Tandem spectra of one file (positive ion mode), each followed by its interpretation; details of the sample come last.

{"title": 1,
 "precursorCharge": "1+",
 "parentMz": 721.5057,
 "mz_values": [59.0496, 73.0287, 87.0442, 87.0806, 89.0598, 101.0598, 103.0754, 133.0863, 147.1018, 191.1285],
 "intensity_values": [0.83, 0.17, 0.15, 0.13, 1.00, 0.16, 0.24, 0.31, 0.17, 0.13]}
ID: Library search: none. No confident formula. Small ions: 147.1018 C7H15O3+, 133.0863 C6H13O3+, 103.0754 C5H11O2+, 101.0598 C5H9O2+, 89.0598 C4H9O2+, 87.0806 C5H11O+, 87.0442 C4H7O2+, 73.0287 C3H5O2+, 59.0496 C3H7O+. Commonly read as 133.0863 (polyethylene glycol unit), 89.0598 (polyethylene glycol unit), though other structures fit. Eluted at 7.0 min.

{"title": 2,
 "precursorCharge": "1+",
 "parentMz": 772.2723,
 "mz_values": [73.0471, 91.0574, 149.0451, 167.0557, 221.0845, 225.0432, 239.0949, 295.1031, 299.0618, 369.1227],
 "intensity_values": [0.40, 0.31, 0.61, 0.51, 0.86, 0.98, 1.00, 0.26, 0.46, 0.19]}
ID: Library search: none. No confident formula. Small ions: 149.0451 C5H9O5+. Eluted at 7.9 min.

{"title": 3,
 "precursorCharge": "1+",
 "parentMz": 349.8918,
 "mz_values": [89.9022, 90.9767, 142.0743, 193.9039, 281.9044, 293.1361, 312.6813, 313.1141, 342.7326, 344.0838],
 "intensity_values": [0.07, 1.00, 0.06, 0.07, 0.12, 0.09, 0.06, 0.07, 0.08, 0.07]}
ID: Reads as inorganic or metal-containing ion. Confidence 0.65. Eluted at 8.4 min.

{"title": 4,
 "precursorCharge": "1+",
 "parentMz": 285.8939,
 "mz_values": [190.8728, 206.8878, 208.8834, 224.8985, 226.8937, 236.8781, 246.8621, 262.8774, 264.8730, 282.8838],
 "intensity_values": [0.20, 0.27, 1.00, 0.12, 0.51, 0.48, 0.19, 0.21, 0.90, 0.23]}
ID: Reads as inorganic or metal-containing ion. Confidence 0.80. Eluted at 8.5 min.

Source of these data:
Organism: Homo sapiens
MS platform: Q Exactive
Study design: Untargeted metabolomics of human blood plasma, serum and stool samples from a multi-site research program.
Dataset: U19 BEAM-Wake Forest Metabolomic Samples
Keywords: Serum, Plasma, Fecal
